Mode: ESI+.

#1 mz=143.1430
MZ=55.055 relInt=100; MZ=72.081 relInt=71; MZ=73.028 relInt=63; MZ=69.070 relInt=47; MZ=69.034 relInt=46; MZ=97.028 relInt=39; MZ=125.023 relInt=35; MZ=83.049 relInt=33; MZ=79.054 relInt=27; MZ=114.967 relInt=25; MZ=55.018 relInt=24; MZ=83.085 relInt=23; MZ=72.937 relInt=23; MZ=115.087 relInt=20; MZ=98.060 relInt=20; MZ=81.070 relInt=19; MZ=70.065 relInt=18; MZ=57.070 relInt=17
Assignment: Small ions: 72.081 C4H10N+, 69.070 C5H9+, 55.055 C4H7+. Retention 0.1 min.

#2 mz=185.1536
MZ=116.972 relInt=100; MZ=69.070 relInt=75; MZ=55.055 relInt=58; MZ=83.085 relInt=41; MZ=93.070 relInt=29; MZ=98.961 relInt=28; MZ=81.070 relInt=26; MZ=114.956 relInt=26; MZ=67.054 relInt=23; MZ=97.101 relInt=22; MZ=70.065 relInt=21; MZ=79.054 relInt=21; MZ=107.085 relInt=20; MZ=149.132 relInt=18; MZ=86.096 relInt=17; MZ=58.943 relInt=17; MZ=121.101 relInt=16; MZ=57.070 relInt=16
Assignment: Mass differences fit 2 H2O to 149.132. Small ions: 83.085 C6H11+, 69.070 C5H9+, 55.055 C4H7+. Retention 0.1 min.

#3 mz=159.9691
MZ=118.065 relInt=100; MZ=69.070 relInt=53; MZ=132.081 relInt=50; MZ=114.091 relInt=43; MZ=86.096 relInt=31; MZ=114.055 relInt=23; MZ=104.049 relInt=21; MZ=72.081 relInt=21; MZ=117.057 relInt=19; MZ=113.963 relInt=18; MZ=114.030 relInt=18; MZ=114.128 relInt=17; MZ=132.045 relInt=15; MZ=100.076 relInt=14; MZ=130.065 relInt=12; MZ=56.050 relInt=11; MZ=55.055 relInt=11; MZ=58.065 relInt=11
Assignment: Reads as iron adduct ion (FeC3H6NO3+). This scan alone may not settle the call. Retention 0.1 min.

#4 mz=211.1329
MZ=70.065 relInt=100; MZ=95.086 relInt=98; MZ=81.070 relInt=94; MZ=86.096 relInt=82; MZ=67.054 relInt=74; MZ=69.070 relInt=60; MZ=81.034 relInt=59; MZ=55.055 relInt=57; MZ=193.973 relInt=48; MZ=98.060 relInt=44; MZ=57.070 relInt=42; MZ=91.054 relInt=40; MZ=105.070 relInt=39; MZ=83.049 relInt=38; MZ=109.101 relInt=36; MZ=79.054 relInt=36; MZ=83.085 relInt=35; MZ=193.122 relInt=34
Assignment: Mass differences fit H2O to 193.122. Small ions: 95.086 C7H11+, 86.096 C5H12N+, 81.070 C6H9+. Commonly read as 86.096 (leucine or isoleucine immonium), though other structures fit. Retention 0.1 min.

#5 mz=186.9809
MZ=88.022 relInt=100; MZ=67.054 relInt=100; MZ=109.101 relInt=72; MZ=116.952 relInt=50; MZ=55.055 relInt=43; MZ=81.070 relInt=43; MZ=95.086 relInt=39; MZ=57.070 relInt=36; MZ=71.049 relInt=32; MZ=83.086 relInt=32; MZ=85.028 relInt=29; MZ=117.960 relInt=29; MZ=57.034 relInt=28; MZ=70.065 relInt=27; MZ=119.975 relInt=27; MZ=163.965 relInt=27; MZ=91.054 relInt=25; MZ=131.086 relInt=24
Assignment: Reads as inorganic or metal-containing ion. This scan alone may not settle the call. Retention 0.1 min.

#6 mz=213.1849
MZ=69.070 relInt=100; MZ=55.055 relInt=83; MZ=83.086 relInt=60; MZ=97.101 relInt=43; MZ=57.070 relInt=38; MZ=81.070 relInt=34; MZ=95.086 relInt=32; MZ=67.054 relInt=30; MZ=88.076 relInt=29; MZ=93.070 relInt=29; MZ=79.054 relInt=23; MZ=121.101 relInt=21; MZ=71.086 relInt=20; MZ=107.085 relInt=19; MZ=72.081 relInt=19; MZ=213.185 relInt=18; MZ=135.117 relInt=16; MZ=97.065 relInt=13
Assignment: Small ions: 83.086 C6H11+, 69.070 C5H9+, 55.055 C4H7+. Retention 0.1 min.

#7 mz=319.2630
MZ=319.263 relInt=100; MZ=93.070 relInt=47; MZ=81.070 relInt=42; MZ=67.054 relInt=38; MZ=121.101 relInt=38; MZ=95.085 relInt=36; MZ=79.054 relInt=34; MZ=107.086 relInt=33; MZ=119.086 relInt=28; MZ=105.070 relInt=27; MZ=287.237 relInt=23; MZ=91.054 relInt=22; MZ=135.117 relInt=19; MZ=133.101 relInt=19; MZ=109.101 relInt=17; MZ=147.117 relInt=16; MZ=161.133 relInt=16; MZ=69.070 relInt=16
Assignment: Mass differences fit CH4O to 287.237. Tentatively the lipid FA 20:3;O methyl ester (C21H36O3, [M+H-H2O]+). Retention 0.1 min.

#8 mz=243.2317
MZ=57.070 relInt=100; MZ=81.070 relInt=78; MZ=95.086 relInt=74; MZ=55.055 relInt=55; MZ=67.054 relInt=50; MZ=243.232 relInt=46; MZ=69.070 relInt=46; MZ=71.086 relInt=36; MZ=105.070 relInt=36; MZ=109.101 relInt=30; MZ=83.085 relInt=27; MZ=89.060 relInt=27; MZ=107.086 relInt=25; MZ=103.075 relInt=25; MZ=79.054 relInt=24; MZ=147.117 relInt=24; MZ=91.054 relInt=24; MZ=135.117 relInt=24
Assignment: Small ions: 69.070 C5H9+, 57.070 C4H9+, 55.055 C4H7+. Retention 0.1 min.

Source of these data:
Sample origin: Mus musculus
Instrument: Q Exactive
Study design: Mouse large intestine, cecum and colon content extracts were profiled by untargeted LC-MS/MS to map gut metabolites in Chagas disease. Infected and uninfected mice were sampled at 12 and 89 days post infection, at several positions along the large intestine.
Health: Chagas disease
Time: 89 days post infection
Method: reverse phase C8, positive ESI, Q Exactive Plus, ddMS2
Treatment: Trypanosoma cruzi infection
Material: large intestine tissue
Setting: 7.5 cm from anus
Title: Mice GIMap Large-Intestine Positive
